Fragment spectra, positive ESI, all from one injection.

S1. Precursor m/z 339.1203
strong (>30%): 339.121 [precursor] 321.110 [C15H17N2O6+] 146.082 [C6H12NO3+] 321.147
medium (5-30%): 306.157 322.091 86.098 [C5H12N+] 293.116 [C14H17N2O5+] 130.087 [C6H12NO2+] 84.046 [C4H6NO+] 74.062 [C3H8NO+] 85.030 [C4H5O2+] 70.067 [C4H8N+] 303.099 [C15H15N2O5+]
Assignment: C15H19N2O7+; most likely C15H18N2O7 as [M+H]+. No structure assigned. Estimated probability 0.83. Retention time: 155 s.
Chance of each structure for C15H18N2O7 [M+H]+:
  O=C(O)C1=CC(=CC=[N+]2CC(O)CCC2C(=O)[O-])CC(C(=O)O)N1 (in silico) 17%
  other 83%

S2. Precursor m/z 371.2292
strong (>30%): 89.061 [C4H9O2+ (*CCOCCO)] 133.087
medium (5-30%): 177.114 [C8H17O4+ (*CCOCCOCCOCCO)] 103.040 [C4H7O3+] 371.228 [precursor] 87.045 [C4H7O2+]
weak (<5%): 70.066 107.072 130.087 90.064 354.120 86.098 134.090 353.136
Assignment: Likely Octaethylene glycol, OCCOCCOCCOCCOCCOCCOCCOCCO (C16H34O9, [M+H]+). Class: Organooxygen compounds. Estimated probability 0.89. Retention time: 226 s.
Chance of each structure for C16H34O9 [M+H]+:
  Octaethylene glycol, OCCOCCOCCOCCOCCOCCOCCOCCO 89%
  other 11%

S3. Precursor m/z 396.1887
strong (>30%): 138.056 [C7H8NO2+] 126.056 [C6H8NO2+] 168.067 [C8H10NO3+]
medium (5-30%): 144.067 [C6H10NO3+] 186.078 [C8H12NO4+] 379.112 204.088 [C8H14NO5+] 98.061 [C5H8NO+] 111.045 [C6H7O2+] 85.030 [C4H5O2+] 84.046 [C4H6NO+] 83.051 [C5H7O+] 218.104 [C9H16NO5+] 170.082 [C8H12NO3+]
Assignment: Tentatively COC1OC(C)C(OC2OC(CO)C(O)C(OC)C2NC(C)=O)C(O)C1O or a related isomer (C16H29NO10, [M+H]+). Class: Organooxygen compounds. Estimated probability 0.50. Retention time: 151 s.

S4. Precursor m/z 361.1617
strong (>30%): 361.163 [precursor]
medium (5-30%): 269.115 [C12H17N2O5+] 328.128 [C14H20N2O7+•] 86.098 [C5H12N+] 346.139 [C14H22N2O8+•] 296.102 [C13H16N2O6+•]
weak (<5%): 244.106 [C7H18NO8+] 72.082 [C4H10N+] 268.108 [C12H16N2O5+•] 84.046 [C4H6NO+] 128.072 [C6H10NO2+] 126.056 [C6H8NO2+] 84.082 [C5H10N+] 315.123 [C13H19N2O7+]
Assignment: C15H25N2O8+; most likely C15H24N2O8 as [M+H]+. No structure assigned. Estimated probability 0.84. Retention time: 140 s.

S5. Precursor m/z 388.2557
strong (>30%): 89.061 [C4H9O2+ (*CCOCCO)] 133.087
medium (5-30%): 177.113 [C8H17O4+ (*CCOCCOCCOCCO)] 371.230 [C16H35O9+]
weak (<5%): 87.045 [C4H7O2+] 90.064 107.071 134.090 221.140 283.177 327.203 372.233 131.071 73.066
Assignment: Likely Octaethylene glycol, OCCOCCOCCOCCOCCOCCOCCOCCO (C16H34O9, [M+NH4]+). Estimated probability 0.90. Retention time: 225 s.
Chance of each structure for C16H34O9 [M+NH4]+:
  Octaethylene glycol, OCCOCCOCCOCCOCCOCCOCCOCCO 90%
  other 10%

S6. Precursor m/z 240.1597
strong (>30%): 240.160 [precursor]
medium (5-30%): 223.109 123.081 117.055 [C5H9O3+] 222.149
weak (<5%): 120.082 [C8H10N+] 85.029 [C4H5O2+] 182.081 84.082 [C5H10N+] 208.061 151.087 222.112 179.069 97.029 [C5H5O2+]
Assignment: Best ion formula, uncertain: C13H22NO3+. The call may need more than this one scan. Estimated probability 0.53. Retention time: 76 s.

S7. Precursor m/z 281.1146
strong (>30%): 281.117 [precursor] 263.142 245.130 236.130
medium (5-30%): 178.088 [C10H12NO2+] 224.093 [C11H14NO4+] 263.106 [C13H15N2O4+] 221.094 [C11H13N2O3+] 194.119 [C11H16NO2+] 151.077 [C9H11O2+] 149.097 [C10H13O+] 74.025 [C2H4NO2+] 237.125 [C12H17N2O3+] 193.135 [C11H17N2O+]
Assignment: C13H17N2O5+; most likely C13H16N2O5 as [M+H]+. No structure assigned. Estimated probability 0.87. Retention time: 171 s.

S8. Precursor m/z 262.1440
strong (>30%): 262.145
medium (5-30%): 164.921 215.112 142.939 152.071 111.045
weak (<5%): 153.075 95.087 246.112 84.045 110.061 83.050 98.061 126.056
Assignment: Low-mass fragments fit 111.045 C6H7O2+, 98.061 C5H8NO+, 95.087 C7H11+, 84.045 C4H6NO+, 83.050 C5H7O+. Often a marker: 84.045 (glutamate or glutamine fragment); isomers are possible. Retention time: 75 s.

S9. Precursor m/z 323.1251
strong (>30%): 323.127 [precursor]
medium (5-30%): 305.116 [C15H17N2O5+] 305.152 85.030 [C4H5O2+] 277.121 [C14H17N2O4+] 70.067 [C4H8N+] 261.125 [C14H17N2O3+] 87.046 [C4H7O2+] 83.050 [C5H7O+] 111.045 [C6H7O2+] 84.046 [C4H6NO+] 74.061 [C3H8NO+] 155.035 [C7H7O4+] 126.056 [C6H8NO2+]
Assignment: Best ion formula, uncertain: C15H19N2O6+. Estimated probability 0.88. Retention time: 143 s.

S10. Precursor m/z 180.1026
strong (>30%): 180.102 [precursor]
medium (5-30%): 123.082 163.087
weak (<5%): 107.074 [C7H9N+•] 121.066 [C8H9O+] 139.983 135.081 129.980 121.030 [C7H5O2+] 153.067 111.969 107.086 [C8H11+] 91.056 [C7H7+] 162.092
Assignment: C10H14NO2+; most likely C10H13NO2 as [M+H]+. No structure assigned. Estimated probability 0.73. Retention time: 120 s.
Chance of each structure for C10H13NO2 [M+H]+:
  XMC, CNC(=O)Oc1cc(C)cc(C)c1 6%
  CC12C=CC(O)C(C)(O1)C(C#N)C2 5%
  CC12C=CC(O)C(C)(CC1C#N)O2 4%
  other 85%

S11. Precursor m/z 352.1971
strong (>30%): 352.201 [precursor]
medium (5-30%): 174.113 [C8H16NO3+] 86.098 [C5H12N+] 85.030 [C4H5O2+] 88.077 [C4H10NO+] 334.189 [C15H28NO7+] 160.098 [C7H14NO3+] 98.061 [C5H8NO+] 60.082 [C3H10N+] 99.045 [C5H7O2+] 83.050 [C5H7O+] 97.029 [C5H5O2+] 131.071 [C6H11O3+] 87.045 [C4H7O2+]
Assignment: Ion formula C15H30NO8+; adduct and structure open. A better scan would help confirm this. Estimated probability 0.97. Retention time: 107 s.

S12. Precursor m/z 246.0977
strong (>30%): 246.098 [precursor]
medium (5-30%): 200.093 [C9H14NO4+] 152.071 [C8H10NO2+] 210.077 [C10H12NO4+] 72.082 [C4H10N+] 182.082 [C9H12NO3+] 154.087 [C8H12NO2+] 168.066 [C8H10NO3+] 199.990 198.077 [C9H12NO4+]
weak (<5%): 146.082 [C6H12NO3+] 136.076 [C8H10NO+] 172.061 [C7H10NO4+] 126.056 [C6H8NO2+]
Assignment: Tentatively Mycosporine glycine, COC1=C(NCC(=O)O)CC(O)(CO)CC1=O or a related isomer (C10H15NO6, [M+H]+). Estimated probability 0.50. Retention time: 103 s.
Chance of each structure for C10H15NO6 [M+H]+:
  Mycosporine glycine, COC1=C(NCC(=O)O)CC(O)(CO)CC1=O 27%
  O=C(O)CCC(C(=O)O)N1CCCC1C(=O)O 3%
  other 70%

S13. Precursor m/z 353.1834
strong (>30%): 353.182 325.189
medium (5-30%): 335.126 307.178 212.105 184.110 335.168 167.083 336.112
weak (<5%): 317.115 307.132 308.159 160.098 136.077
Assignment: Precursor loses CO to 325.189, CH2O2 to 307.178. Low-mass fragments fit 167.083 C8H11N2O2+, 160.098 C7H14NO3+. Retention time: 179 s.

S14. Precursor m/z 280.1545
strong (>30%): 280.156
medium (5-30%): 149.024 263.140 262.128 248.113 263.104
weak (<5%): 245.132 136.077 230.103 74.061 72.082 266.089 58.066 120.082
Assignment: Low-mass fragments fit 120.082 C8H10N+, 74.061 C3H8NO+, 72.082 C4H10N+, 58.066 C3H8N+. Often a marker: 120.082 (phenylalanine immonium); isomers are possible. Retention time: 73 s.

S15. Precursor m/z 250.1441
strong (>30%): 250.144 [precursor]
medium (5-30%): 87.045 [C4H7O2+] 123.081 158.118 [C8H16NO2+] 85.029 [C4H5O2+] 101.061 [C5H9O2+] 126.056 [C6H8NO2+] 138.056 [C7H8NO2+] 58.066 [C3H8N+] 233.094 57.035 [C3H5O+] 75.045 [C3H7O2+] 218.103 69.035 [C4H5O+]
Assignment: Best ion formula, uncertain: C14H20NO3+. Estimated probability 0.82. Retention time: 72 s.

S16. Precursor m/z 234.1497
strong (>30%): 234.150 [precursor]
medium (5-30%): 202.109 217.099 142.087 [C7H12NO2+]
weak (<5%): 187.088 74.061 [C3H8NO+] 128.072 [C6H10NO2+] 160.098 83.050 [C5H7O+] 113.061 [C6H9O2+] 111.045 [C6H7O2+] 85.030 [C4H5O2+] 110.061 [C6H8NO+] 100.077 [C5H10NO+]
Assignment: Ion formula C14H20NO2+; adduct and structure open. A better scan would help confirm this. Estimated probability 0.97. Retention time: 160 s.

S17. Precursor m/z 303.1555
strong (>30%): 303.159 [precursor]
medium (5-30%): 86.098 [C5H12N+] 102.092 [C5H12NO+] 152.072 [C8H10NO2+] 116.072 [C5H10NO2+] 98.061 [C5H8NO+] 110.061 [C6H8NO+] 74.061 [C3H8NO+] 84.046 [C4H6NO+] 70.066 [C4H8N+] 243.135 [C11H19N2O4+] 60.046 [C2H6NO+] 128.072 [C6H10NO2+] 111.045 [C6H7O2+]
Assignment: Best ion formula, uncertain: C13H23N2O6+. Estimated probability 0.72. Retention time: 115 s.

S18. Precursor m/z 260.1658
strong (>30%): 260.166 [precursor]
medium (5-30%): 243.115
weak (<5%): 114.093 [C6H12NO+] 242.176 146.119 [C7H16NO2+] 86.098 [C5H12N+] 69.071 [C5H9+] 83.051 [C5H7O+] 130.087 [C6H12NO2+] 101.061 [C5H9O2+] 243.080 123.082 111.045 [C6H7O2+] 229.100
Assignment: Ion formula C16H22NO2+; adduct and structure open. A better scan would help confirm this. Estimated probability 0.96. Retention time: 223 s.

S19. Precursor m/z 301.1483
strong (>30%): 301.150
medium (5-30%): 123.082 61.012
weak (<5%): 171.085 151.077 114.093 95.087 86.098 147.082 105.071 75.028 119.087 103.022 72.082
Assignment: The ion at 151.077 would be the monomer if this is a proton-bound dimer. Low-mass fragments fit 119.087 C9H11+, 114.093 C6H12NO+, 105.071 C8H9+, 95.087 C7H11+, 86.098 C5H12N+, 72.082 C4H10N+. Often a marker: 86.098 (leucine or isoleucine immonium); isomers are possible. Retention time: 224 s.

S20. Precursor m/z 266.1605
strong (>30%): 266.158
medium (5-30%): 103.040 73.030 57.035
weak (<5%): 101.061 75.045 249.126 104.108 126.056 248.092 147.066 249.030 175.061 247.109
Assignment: Precursor loses C6H10O5 to 104.108. Tentative formulas, best first: C11H24NO6+ (score 0.73, explains 71%). Assuming C11H24NO6+: fragments: 147.066 C6H11O4+, 103.040 C4H7O3+, 101.061 C5H9O2+, 75.045 C3H7O2+, 73.030 C3H5O2+, 57.035 C3H5O+. Retention time: 98 s.

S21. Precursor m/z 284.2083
strong (>30%): 239.151 [C10H23O6+] 89.061 [C4H9O2+] 133.087
medium (5-30%): 266.178 266.142 266.105 267.137 136.077 70.067 238.108 124.077 196.098 110.062 177.114
Assignment: C12H30NO6+; most likely C12H26O6 as [M+NH4]+. No structure assigned. Class: Organooxygen compounds. Estimated probability 0.86. Retention time: 181 s.
Chance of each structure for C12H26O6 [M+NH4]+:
  3,6,9,12,15-Pentaoxaheptadecan-1-ol, CCOCCOCCOCCOCCOCCO 41%
  other 59%

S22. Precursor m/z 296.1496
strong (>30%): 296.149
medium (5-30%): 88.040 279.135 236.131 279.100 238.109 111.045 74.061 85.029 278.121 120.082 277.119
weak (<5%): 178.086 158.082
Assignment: Low-mass fragments fit 120.082 C8H10N+, 111.045 C6H7O2+, 88.040 C3H6NO2+, 85.029 C4H5O2+, 74.061 C3H8NO+. Often a marker: 120.082 (phenylalanine immonium); isomers are possible. Retention time: 74 s.

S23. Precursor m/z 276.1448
strong (>30%): 138.056 [C7H8NO2+] 85.030 [C4H5O2+] 110.061 [C6H8NO+] 228.088 [C10H14NO5+] 98.061 [C5H8NO+] 259.108 84.046 [C4H6NO+] 60.046 [C2H6NO+] 126.056 [C6H8NO2+] 111.045 [C6H7O2+] 83.050 [C5H7O+] 146.082 [C6H12NO3+] 140.071 [C7H10NO2+] 258.135 [C12H20NO5+]
Assignment: Best ion formula, uncertain: C12H22NO6+. Estimated probability 0.81. Retention time: 116 s.

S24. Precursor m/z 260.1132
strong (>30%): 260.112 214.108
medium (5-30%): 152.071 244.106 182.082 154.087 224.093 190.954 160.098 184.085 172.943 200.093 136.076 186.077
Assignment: Precursor loses 2 H2O to 224.093, CH2O2 to 214.108, C2H4O2 to 200.093. Retention time: 82 s.

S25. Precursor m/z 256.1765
strong (>30%): 89.061 [C4H9O2+ (*CCOCCO)] 133.087 239.151 [C10H23O6+]
medium (5-30%): 177.114 [C8H17O4+ (*CCOCCOCCOCCO)] 182.119
weak (<5%): 98.061 151.098 [C6H15O4+ (*OCCOCCOCCO)] 196.135 240.155 238.144 107.072 90.064 195.125 211.145
Assignment: Likely pentaethylene glycol, OCCOCCOCCOCCOCCO (C10H22O6, [M+NH4]+). Class: Organooxygen compounds. Estimated probability 0.89. Retention time: 178 s.
Chance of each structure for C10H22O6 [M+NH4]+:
  pentaethylene glycol, OCCOCCOCCOCCOCCO 89%
  other 11%

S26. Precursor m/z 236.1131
strong (>30%): 126.056 [C6H8NO2+] 84.045 [C4H6NO+] 138.056 [C7H8NO2+] 144.066 [C6H10NO3+]
medium (5-30%): 186.077 [C8H12NO4+] 190.954 204.087 [C8H14NO5+] 98.061 [C5H8NO+] 168.066 [C8H10NO3+] 172.943 60.046 [C2H6NO+] 97.029 [C5H5O2+] 213.970 96.045 [C5H6NO+]
Assignment: [M+H]+ of C9H17NO6; probably Methyl 2-acetamido-2-deoxy-glucopyranoside, COC1OC(CO)C(O)C(O)C1NC(C)=O or a near isomer. Estimated probability 0.82. Retention time: 101 s.
Chance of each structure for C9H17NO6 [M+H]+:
  Methyl 2-acetamido-2-deoxy-glucopyranoside, COC1OC(CO)C(O)C(O)C1NC(C)=O 14%
  COC1OC(CO)C(O)C(NC(C)=O)C1O 4%
  COC1OC(C(O)CO)C(O)C1NC(C)=O 3%
  other 79%

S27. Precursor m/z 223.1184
strong (>30%): 117.056 [C5H9O3+] 59.051 [C3H7O+]
medium (5-30%): 89.061 [C4H9O2+] 204.103 87.045 [C4H7O2+] 206.119 91.055 [C7H7+]
weak (<5%): 103.077 [C5H11O2+] 118.059 136.077 105.071 163.099 205.105 103.040
Assignment: C9H19O6+; most likely C9H18O6 as [M+H]+. No structure assigned. A better scan would help confirm this. Estimated probability 0.93. Retention time: 213 s.

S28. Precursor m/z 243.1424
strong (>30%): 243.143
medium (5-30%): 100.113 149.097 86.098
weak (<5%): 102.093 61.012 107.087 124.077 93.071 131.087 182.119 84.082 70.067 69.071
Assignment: Low-mass fragments fit 107.087 C8H11+, 102.093 C5H12NO+, 93.071 C7H9+, 86.098 C5H12N+, 84.082 C5H10N+, 70.067 C4H8N+, 69.071 C5H9+. Often a marker: 86.098 (leucine or isoleucine immonium), 84.082 (lysine or pipecolate immonium); isomers are possible. Retention time: 170 s.

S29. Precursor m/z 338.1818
strong (>30%): 146.082 [C6H12NO3+] 306.157 [C13H24NO7+] 321.110 130.087 [C6H12NO2+] 160.098 [C7H14NO3+] 87.045 [C4H7O2+] 84.046 [C4H6NO+]
medium (5-30%): 74.061 [C3H8NO+] 321.147 98.061 [C5H8NO+] 293.115 319.132 85.030 [C4H5O2+] 128.072 [C6H10NO2+]
Assignment: C14H28NO8+; most likely C14H27NO8 as [M+H]+. No structure assigned. Estimated probability 0.90. Retention time: 147 s.

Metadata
Listed for the study as a whole: Synechococcus, environmental samples
Instrument: Q Exactive
Material: marine DOM
Method: Pos mode, MS2
Dataset: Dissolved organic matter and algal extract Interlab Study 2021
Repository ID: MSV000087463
